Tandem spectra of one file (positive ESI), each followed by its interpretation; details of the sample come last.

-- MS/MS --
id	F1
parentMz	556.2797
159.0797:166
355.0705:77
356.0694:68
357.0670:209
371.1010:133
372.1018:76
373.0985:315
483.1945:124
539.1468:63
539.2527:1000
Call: Neutral losses: NH3 to 539.2527. Formula candidates: C30H39FN3O6+ (90% of fragment height). Elutes at 3.0 min.

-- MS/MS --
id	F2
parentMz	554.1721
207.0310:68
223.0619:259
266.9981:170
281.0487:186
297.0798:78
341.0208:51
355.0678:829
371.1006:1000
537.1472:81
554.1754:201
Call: Formula candidates: C31H28N3O5S+ (92% of fragment height). Elutes at 3.0 min.

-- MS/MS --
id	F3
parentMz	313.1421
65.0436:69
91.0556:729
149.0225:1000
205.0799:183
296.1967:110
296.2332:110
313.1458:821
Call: Composition C19H21O4+; not identified further. This scan alone may not settle the call. Elutes at 3.0 min.

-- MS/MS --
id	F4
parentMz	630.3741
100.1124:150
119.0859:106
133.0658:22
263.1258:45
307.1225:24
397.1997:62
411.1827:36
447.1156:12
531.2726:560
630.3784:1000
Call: Fragments with one fitting formula: 119.0859 C9H11+, 100.1124 C6H14N+. Elutes at 2.9 min.

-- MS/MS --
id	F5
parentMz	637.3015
337.0238:41 = C11H15O8P2+
393.0868:44 = C15H23O8P2+
469.1174:34 = C21H27O8P2+
525.1777:153 = C25H35O8P2+
581.2413:514 = C29H43O8P2+ loss of C4H8
637.3047:1000 = C33H51O8P2+ precursor
Call: Best ion formula, uncertain: C33H51O8P2+. This ion alone may not settle the call. Elutes at 2.8 min.

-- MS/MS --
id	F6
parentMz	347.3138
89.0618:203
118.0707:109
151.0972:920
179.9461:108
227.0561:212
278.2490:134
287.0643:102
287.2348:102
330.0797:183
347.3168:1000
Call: Best ion formula, uncertain: C20H43O4+. Elutes at 2.7 min.

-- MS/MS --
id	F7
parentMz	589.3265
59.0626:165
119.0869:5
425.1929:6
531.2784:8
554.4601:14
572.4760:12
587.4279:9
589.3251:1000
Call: Best ion formula, uncertain: C35H45N2O6+. This ion alone may not settle the call. Elutes at 2.6 min.

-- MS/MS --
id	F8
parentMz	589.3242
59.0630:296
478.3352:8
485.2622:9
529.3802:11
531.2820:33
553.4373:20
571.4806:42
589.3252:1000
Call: Best ion formula, uncertain: C35H45N2O6+. This ion alone may not settle the call. Elutes at 3.1 min.

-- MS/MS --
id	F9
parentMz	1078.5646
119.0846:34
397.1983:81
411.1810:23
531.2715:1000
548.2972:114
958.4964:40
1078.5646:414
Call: Best ion formula, uncertain: C66H80NO12+. This ion alone may not settle the call. Much of the strong signal is not assigned to this ion. Elutes at 2.7 min.

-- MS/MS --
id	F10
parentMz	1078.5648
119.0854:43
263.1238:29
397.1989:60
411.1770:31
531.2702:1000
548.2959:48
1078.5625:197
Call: Best ion formula, uncertain: C66H80NO12+. This ion alone may not settle the call. Much of the strong signal is not assigned to this ion. Elutes at 3.1 min.

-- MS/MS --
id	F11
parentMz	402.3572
88.1143:13
95.0824:21
98.1007:7
135.1325:17
156.1444:54
174.1514:66
211.2051:16 = C14H27O+
269.2483:316 = C17H33O2+
367.3334:96
402.3558:1000 = C23H48NO4+ precursor
Call: Best ion formula, uncertain: C23H48NO4+. Elutes at 3.1 min.

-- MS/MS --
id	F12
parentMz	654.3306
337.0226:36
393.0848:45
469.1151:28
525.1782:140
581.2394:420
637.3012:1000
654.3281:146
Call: Best ion formula, uncertain: C33H54NO8P2+. Elutes at 2.8 min.

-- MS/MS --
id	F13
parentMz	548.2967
119.0859:348 = C9H11+
133.0644:65 = C9H9O+
263.1275:118 = C15H19O4+
307.1175:36
397.2007:99 = C24H29O5+
411.1793:56 = C24H27O6+
531.2734:1000 = C33H39O6+ loss of NH3
548.3021:35 = C33H42NO6+ precursor
Call: C33H42NO6+; most likely C33H38O6 as [M+NH4]+. No structure assigned. Elutes at 3.1 min.

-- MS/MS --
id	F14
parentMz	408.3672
89.0607:153
133.0853:196
149.0232:23
151.0958:36
177.1116:62
195.1223:1000 = C8H19O5+
391.3414:662 = C22H47O5+ loss of NH3
408.3662:451 = C22H50NO5+ precursor
Call: Tentatively 2-[2-[2-(2-tetradecoxyethoxy)ethoxy]ethoxy]ethanol, CCCCCCCCCCCCCCOCCOCCOCCOCCO or a related isomer (C22H46O5, [M+NH4]+). Likely class: Organooxygen compounds. Elutes at 2.7 min.
Candidates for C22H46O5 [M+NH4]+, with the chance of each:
- 2-[2-[2-(2-tetradecoxyethoxy)ethoxy]ethoxy]ethanol, CCCCCCCCCCCCCCOCCOCCOCCOCCO (0.51)
- something else (0.49)

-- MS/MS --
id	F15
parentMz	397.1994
119.0855:870 = C9H11+
133.0678:76
135.0817:123
149.0223:100
217.1210:52
256.9626:67
263.1271:253 = C15H19O4+
337.2913:383
380.2141:68
397.2044:1000 = C24H29O5+ precursor
Call: C24H29O5+; most likely C24H28O5 as [M+H]+. No structure assigned. This scan alone may not settle the call. Elutes at 2.8 min.

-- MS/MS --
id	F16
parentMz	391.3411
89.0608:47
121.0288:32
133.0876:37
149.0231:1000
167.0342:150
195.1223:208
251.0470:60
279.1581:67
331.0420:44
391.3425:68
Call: Composition C22H47O5+; not identified further. This ion alone may not settle the call. Elutes at 2.6 min.

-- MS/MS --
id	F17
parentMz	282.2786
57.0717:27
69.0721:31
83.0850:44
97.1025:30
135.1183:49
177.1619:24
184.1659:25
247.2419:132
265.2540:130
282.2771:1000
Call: Neutral losses: NH3 to 265.2540, H2O + NH3 to 247.2419. Fragments with one fitting formula: 83.0850 C6H11+. Elutes at 2.7 min.

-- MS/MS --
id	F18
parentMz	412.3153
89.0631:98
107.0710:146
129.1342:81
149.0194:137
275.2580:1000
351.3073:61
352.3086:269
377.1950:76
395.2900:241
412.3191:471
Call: Neutral losses: NH3 to 395.2900. Formula candidates: C22H42N3O4+ (51% of fragment height). If right, neutral C22H41N3O4, [M+H]+. Under C22H42N3O4+: peaks explained: 395.2900 C22H39N2O4+, 275.2580 C16H35O3+, 107.0710 C4H11O3+. Elutes at 3.1 min.

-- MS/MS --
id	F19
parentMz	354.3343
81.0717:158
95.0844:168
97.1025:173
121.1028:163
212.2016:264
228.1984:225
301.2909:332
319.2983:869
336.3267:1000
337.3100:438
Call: Neutral losses: NH3 to 337.3100, H2O + NH3 to 319.2983. Formula candidates: C22H44NO2+ (48% of fragment height). If right, neutral C22H43NO2, [M+H]+. Under C22H44NO2+: fragments: 337.3100 C22H41O2+, 336.3267 C22H42NO+, 319.2983 C22H39O+, 301.2909 C22H37+, 212.2016 C13H26NO+. Elutes at 2.7 min.

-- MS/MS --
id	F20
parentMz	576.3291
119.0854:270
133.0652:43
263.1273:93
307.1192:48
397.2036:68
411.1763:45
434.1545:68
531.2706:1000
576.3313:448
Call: Neutral losses: C2H7N to 531.2706. Fragments with one fitting formula: 119.0854 C9H11+. Elutes at 3.0 min.

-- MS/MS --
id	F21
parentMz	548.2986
119.0859:390 = C9H11+
133.0646:81 = C9H9O+
235.1480:23
263.1272:131 = C15H19O4+
307.1171:45 = C16H19O6+
397.2002:133 = C24H29O5+
411.1793:70 = C24H27O6+
531.2727:1000 = C33H39O6+ loss of NH3
548.2990:49 = C33H42NO6+ precursor
Call: C33H42NO6+; most likely C33H38O6 as [M+NH4]+. No structure assigned. Elutes at 2.7 min.

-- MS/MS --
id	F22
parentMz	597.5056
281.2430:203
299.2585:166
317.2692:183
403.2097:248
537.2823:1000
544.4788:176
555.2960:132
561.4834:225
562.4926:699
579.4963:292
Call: Neutral losses: H2O to 579.4963, 2 H2O to 561.4834. Elutes at 2.9 min.

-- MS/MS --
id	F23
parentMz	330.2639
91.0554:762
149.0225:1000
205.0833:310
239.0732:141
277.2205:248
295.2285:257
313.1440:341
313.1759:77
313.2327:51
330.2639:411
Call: Composition C18H36NO4+; not identified further. Elutes at 3.2 min.

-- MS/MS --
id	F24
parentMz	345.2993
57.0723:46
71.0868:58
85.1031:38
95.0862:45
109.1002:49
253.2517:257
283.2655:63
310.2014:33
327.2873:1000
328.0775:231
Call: Best ion formula, uncertain: C20H41O4+. This scan alone may not settle the call. Elutes at 3.2 min.

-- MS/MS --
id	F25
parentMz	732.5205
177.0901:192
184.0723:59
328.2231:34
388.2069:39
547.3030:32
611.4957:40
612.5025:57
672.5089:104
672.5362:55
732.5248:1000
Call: Formula candidates: C46H70NO6+ (77% of fragment height). Elutes at 3.2 min.

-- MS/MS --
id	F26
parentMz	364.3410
89.0603:248
133.0861:85
151.0967:1000 = C6H15O4+
347.3161:337 = C20H43O4+ loss of NH3
364.3423:233 = C20H46NO4+ precursor
Call: Likely 2-[2-(2-tetradecoxyethoxy)ethoxy]ethanol, CCCCCCCCCCCCCCOCCOCCOCCO or a close isomer (C20H42O4, [M+NH4]+). Elutes at 2.8 min.
Candidates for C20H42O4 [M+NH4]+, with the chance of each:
- 2-[2-(2-tetradecoxyethoxy)ethoxy]ethanol, CCCCCCCCCCCCCCOCCOCCOCCO (0.72)
- something else (0.28)

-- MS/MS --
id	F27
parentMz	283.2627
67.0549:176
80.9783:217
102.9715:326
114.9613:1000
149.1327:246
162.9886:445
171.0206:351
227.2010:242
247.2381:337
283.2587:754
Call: Neutral losses: C4H8 to 227.2010. Fragments with one fitting formula: 67.0549 C5H7+. Elutes at 3.1 min.

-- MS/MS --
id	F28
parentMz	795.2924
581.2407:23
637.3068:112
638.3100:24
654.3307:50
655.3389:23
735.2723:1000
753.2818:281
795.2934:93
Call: Neutral losses: C2H2O to 753.2818, C2H4O2 to 735.2723. Elutes at 2.7 min.

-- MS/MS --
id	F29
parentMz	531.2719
119.0863:796 = C9H11+
133.0649:153 = C9H9O+
135.0811:23
235.1488:35 = C18H19+
243.1006:22
263.1274:137 = C15H19O4+
307.1158:75
397.2008:145 = C24H29O5+
411.1800:97 = C24H27O6+
531.2737:1000 = C33H39O6+ precursor
Call: Best ion formula, uncertain: C33H39O6+. This ion alone may not settle the call. Elutes at 2.8 min.

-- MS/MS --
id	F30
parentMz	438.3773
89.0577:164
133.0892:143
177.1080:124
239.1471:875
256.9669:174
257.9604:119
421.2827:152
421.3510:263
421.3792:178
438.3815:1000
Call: Composition C23H52NO6+; not identified further. This scan alone may not settle the call. Elutes at 3.0 min.

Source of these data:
Run type: pooled QC
Method: reversed phase LC-QTOF
Title: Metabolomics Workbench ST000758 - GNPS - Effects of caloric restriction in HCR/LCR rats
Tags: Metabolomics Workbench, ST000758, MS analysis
